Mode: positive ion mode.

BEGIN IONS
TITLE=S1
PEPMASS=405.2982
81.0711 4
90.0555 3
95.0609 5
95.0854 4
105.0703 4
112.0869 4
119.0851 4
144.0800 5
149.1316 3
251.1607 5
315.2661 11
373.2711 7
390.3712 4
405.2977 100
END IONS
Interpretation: Mass differences fit CH4O to 373.2711. Tentative composition C23H42NaO4+. Another ion of the same compound would help confirm this. Confidence 0.70. Elutes at 8.5 min.

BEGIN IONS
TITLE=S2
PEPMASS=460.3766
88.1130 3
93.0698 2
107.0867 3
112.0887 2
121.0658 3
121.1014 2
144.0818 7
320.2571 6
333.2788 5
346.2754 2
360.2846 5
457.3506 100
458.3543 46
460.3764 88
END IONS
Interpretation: Ion formula C27H51NNaO3+; adduct and structure open. Another ion of the same compound would help confirm this. Elutes at 8.5 min.

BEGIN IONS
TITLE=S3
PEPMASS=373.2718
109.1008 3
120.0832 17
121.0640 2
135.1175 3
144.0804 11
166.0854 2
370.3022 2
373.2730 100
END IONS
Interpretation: Ion formula C22H38NaO3+; adduct and structure open. Another ion of the same compound would help confirm this. Elutes at 8.5 min.

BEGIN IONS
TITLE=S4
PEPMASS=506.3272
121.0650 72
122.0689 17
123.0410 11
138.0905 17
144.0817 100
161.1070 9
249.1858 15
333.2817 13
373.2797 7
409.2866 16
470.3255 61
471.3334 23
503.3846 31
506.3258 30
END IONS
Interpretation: Likely formula C27H49NO4S ([M+Na]+, ion C27H49NNaO4S+). Class: Carboxylic acids and derivatives. Another ion of the same compound would help confirm this. Confidence 0.88. Elutes at 8.5 min.

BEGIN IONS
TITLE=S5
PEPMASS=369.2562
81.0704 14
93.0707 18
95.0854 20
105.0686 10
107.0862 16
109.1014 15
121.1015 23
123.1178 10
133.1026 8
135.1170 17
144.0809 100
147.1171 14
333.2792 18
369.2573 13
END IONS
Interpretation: Mass differences fit HCl to 333.2792. Fragments with one fitting formula: 147.1171 C11H15+, 135.1170 C10H15+, 121.1015 C9H13+, 109.1014 C8H13+, 107.0862 C8H11+, 95.0854 C7H11+, 93.0707 C7H9+, 81.0704 C6H9+. No formula scored well. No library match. Elutes at 8.6 min.

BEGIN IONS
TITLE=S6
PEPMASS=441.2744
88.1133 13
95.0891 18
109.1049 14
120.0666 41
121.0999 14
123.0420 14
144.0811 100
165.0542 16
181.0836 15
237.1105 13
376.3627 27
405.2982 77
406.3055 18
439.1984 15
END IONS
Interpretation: Mass differences fit HCl to 405.2982. No formula scored well. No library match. Elutes at 8.6 min.

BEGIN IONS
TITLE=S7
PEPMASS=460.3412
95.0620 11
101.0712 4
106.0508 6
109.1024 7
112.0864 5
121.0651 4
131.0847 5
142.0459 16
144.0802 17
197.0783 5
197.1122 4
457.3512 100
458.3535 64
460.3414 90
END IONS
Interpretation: Tentative composition C26H47NNaO4+. Another ion of the same compound would help confirm this. Some main peaks are unassigned, so the spectrum may be mixed. Elutes at 8.7 min.

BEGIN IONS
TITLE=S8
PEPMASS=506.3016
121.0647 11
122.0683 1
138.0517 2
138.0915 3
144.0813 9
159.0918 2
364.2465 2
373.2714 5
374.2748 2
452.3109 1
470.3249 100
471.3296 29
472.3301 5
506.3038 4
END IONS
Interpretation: Mass differences fit HCl to 470.3249. No formula scored well. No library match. Elutes at 8.7 min.

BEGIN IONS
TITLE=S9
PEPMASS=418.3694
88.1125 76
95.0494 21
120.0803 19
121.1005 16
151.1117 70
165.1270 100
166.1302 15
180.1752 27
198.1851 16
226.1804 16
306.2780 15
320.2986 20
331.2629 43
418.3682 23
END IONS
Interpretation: Tentative composition C27H48NO2+. Confidence 0.84. Elutes at 8.7 min.
Structure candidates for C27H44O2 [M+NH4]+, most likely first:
alfacalcidol, C=C1C(=CC=C2CCCC3(C)C2CCC3C(C)CCCC(C)C)CC(O)CC1O 0.27
Calcidiol, C=C1CCC(O)CC1=CC=C1CCCC2(C)C1CCC2C(C)CCCC(C)(C)O 0.09
none of these 0.64

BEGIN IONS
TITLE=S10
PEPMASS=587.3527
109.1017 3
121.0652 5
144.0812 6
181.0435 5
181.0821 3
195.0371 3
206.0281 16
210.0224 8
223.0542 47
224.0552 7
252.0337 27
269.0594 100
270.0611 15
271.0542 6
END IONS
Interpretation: Fragments with one fitting formula: 121.0652 C8H9O+. No formula scored well. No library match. Elutes at 8.7 min.

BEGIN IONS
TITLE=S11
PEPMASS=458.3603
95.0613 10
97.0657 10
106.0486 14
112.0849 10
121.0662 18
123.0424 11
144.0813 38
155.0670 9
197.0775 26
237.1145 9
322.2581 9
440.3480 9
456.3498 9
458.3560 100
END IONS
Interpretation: Tentative composition C27H49NNaO3+. Another ion of the same compound would help confirm this. Elutes at 8.7 min.

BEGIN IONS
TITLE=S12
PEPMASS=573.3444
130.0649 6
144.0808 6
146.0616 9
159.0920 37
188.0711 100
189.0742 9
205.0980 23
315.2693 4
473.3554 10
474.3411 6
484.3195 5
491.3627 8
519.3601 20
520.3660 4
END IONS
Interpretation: Tentative composition C34H45N4O4+. Confidence 0.60. Elutes at 8.7 min.
Structure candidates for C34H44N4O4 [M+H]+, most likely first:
CCCCCCCCCCCC(=O)NC(Cc1c[nH]c2ccccc12)C(=O)NC(Cc1c[nH]c2ccccc12)C(=O)O 0.37
none of these 0.63

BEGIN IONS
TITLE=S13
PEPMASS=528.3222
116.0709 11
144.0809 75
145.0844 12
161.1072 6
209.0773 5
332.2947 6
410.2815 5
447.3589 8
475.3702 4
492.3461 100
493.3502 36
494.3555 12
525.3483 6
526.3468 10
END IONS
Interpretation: Mass differences fit HCl to 492.3461. Fragments with one fitting formula: 161.1072 C10H13N2+, 116.0709 C5H10NO2+. No formula scored well. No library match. Elutes at 8.7 min.

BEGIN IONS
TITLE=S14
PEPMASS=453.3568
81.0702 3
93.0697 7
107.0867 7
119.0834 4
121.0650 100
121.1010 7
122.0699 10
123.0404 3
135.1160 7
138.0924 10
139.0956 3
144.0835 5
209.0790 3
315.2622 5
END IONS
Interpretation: Ion formula C30H46NO2+; adduct and structure open. The selected precursor is its M+1 isotope peak. Confidence 0.94. Elutes at 8.8 min.

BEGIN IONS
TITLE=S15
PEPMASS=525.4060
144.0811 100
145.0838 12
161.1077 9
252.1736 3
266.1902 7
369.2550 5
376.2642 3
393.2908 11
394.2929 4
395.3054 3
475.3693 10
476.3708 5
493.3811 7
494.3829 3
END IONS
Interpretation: Tentative composition C33H53N2O3+. Confidence 0.64. Elutes at 8.8 min.

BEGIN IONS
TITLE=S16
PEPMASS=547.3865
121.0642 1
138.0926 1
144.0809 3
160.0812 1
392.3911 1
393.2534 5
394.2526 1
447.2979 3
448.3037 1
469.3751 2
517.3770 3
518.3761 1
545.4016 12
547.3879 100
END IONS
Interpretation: Mass differences fit CH2O to 517.3770. No formula scored well. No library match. Elutes at 8.8 min.

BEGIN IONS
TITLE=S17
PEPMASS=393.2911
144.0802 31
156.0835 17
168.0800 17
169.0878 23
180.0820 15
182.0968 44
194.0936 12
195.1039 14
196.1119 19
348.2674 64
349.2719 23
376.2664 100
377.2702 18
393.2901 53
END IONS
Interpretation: No formula scored well. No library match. Elutes at 8.8 min.

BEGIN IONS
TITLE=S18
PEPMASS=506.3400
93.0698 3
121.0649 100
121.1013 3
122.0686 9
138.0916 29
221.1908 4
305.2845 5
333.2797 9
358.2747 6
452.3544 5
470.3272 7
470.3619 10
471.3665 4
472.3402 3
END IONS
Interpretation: Mass differences fit HCl to 470.3619. Fragments with one fitting formula: 138.0916 C8H12NO+, 121.0649 C8H9O+. No formula scored well. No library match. Elutes at 8.8 min.

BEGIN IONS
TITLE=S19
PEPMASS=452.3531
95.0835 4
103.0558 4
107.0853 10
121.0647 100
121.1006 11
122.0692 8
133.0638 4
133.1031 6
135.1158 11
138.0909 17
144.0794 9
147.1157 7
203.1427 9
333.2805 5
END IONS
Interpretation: A weak lead: FA 22:4 amide of tyramine, C30H45NO2, [M+H]+. A better scan would help confirm this. Confidence 0.55. Elutes at 8.8 min.

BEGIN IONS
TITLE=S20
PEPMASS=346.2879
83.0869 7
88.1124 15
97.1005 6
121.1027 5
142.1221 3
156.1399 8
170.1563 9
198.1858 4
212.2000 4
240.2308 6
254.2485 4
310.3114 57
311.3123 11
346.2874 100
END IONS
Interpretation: Mass differences fit HCl to 310.3114. Tentative composition C20H41ClNO+. Confidence 0.62. Elutes at 8.9 min.

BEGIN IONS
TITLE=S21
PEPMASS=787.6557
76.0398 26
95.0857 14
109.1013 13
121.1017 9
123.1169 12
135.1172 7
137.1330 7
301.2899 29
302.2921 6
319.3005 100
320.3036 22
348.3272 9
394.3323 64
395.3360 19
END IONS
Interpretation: Tentative composition C48H87N2O6+. Confidence 0.54. Elutes at 8.9 min.

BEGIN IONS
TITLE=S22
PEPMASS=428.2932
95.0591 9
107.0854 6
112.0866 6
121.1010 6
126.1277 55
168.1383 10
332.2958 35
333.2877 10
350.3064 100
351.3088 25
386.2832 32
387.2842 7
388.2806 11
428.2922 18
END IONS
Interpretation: Mass differences fit C2H2O to 386.2832. Fragments with one fitting formula: 126.1277 C8H16N+, 121.1010 C9H13+, 112.0866 C5H10N3+, 107.0854 C8H11+. Candidate ion formulas, none certain: C23H43NO4P+ (score 0.21, explains 65%). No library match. Elutes at 8.9 min.

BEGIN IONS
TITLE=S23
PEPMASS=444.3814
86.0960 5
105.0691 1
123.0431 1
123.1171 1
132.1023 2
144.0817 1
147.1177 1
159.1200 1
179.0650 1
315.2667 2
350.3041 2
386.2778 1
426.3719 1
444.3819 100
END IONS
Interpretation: Mass differences fit H2O to 426.3719. Fragments with one fitting formula: 147.1177 C11H15+, 132.1023 C6H14NO2+, 123.1171 C9H15+, 86.0960 C5H12N+. No formula scored well. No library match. Elutes at 8.9 min.

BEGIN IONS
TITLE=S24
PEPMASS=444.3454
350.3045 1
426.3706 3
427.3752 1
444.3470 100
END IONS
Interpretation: Ion formula C26H47NNaO3+; adduct and structure open. Another ion of the same compound would help confirm this. Elutes at 9.0 min.

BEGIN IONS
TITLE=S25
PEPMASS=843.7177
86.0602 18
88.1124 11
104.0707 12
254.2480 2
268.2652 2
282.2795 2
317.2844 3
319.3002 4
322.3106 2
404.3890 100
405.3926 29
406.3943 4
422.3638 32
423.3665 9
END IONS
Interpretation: Fragments with one fitting formula: 104.0707 C4H10NO2+, 88.1124 C5H14N+, 86.0602 C4H8NO+. No formula scored well. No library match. Elutes at 9.0 min.

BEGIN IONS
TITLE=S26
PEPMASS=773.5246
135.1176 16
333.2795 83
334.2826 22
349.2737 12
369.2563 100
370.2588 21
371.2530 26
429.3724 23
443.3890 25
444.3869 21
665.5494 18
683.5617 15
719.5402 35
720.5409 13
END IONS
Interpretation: Fragments with one fitting formula: 135.1176 C10H15+. No formula scored well. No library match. Elutes at 9.0 min.

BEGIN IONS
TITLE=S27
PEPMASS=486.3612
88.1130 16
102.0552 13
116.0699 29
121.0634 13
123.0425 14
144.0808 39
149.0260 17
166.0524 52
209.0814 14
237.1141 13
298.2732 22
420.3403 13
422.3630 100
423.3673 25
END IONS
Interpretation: Tentative composition C27H52NO4S+. Confidence 0.56. Elutes at 9.0 min.

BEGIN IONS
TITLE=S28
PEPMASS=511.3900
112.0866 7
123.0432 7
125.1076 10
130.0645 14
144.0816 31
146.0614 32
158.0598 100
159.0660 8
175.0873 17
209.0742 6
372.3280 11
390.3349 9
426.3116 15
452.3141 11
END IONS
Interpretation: Tentative composition C32H51N2O3+. A better scan would help confirm this. Confidence 0.78. Elutes at 9.1 min.

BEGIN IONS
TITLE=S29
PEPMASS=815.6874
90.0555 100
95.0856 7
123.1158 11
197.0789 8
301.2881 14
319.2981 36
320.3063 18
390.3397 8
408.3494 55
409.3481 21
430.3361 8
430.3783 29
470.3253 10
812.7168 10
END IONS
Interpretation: A weak lead: FA 22:2 amide of alanine, C25H45NO3, [2M+H]+. Another ion of the same compound would help confirm this. Confidence 0.51. Elutes at 9.1 min.

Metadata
Acquired on: maXis
Material: synthetic N-acyl amide mixture from C22:2 fatty acid
Run type: standard
Method: LC-MS/MS positive mode, maXis Q-ToF
Project: Synthetic mixtures of acyl amides
Repository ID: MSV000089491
